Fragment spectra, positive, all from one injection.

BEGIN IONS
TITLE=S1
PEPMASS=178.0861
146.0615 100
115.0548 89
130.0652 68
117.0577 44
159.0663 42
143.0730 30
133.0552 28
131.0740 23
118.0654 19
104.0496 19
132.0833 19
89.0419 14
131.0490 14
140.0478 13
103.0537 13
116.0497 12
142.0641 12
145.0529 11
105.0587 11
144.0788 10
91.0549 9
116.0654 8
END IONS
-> Ion formula C10H12NO2+; adduct and structure open. Estimated probability 1.00. Eluted at 2.6 min.
Peak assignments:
- 91.0549 C7H7+
- 103.0537 C8H7+
- 104.0496 C7H6N+
- 115.0548 C9H7+
- 116.0497 C8H6N+
- 117.0577 C8H7N+•
- 118.0654 C8H8N+
- 130.0652 C9H8N+
- 131.0490 C9H7O+
- 142.0641 C10H8N+
- 143.0730 C10H9N+•
- 145.0529 C9H7NO+•

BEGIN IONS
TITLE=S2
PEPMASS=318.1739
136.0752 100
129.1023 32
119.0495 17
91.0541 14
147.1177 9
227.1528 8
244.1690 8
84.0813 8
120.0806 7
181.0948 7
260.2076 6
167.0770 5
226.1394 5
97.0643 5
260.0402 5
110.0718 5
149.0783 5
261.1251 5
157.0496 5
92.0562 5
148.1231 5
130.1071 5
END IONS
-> Small ions: 129.1023 C6H13N2O+, 120.0806 C8H10N+, 91.0541 C7H7+, 84.0813 C5H10N+. Eluted at 3.3 min.

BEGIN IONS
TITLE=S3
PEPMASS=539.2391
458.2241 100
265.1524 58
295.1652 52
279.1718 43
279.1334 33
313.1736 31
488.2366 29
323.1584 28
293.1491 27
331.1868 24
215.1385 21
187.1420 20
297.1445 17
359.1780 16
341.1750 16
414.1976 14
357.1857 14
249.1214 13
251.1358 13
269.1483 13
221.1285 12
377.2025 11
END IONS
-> Unassigned. Eluted at 3.5 min.

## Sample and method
Source: Mus musculus
Mass spectrometer: maXis
Study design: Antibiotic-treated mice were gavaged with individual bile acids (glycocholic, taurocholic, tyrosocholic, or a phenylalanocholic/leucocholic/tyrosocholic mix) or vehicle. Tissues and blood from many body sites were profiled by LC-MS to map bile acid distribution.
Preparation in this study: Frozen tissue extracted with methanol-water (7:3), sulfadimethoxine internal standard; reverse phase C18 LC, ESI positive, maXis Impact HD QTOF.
Treatment: gavage of Glycocholic acid
Extract: methanol-water (7:3)
Material: colon
Background: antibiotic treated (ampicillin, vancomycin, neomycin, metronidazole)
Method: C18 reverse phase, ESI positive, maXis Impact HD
Health: healthy
Data set: Antibiotic Mice All Tissue
Tags: Antibiotics, Bile Acids, Mice tissue
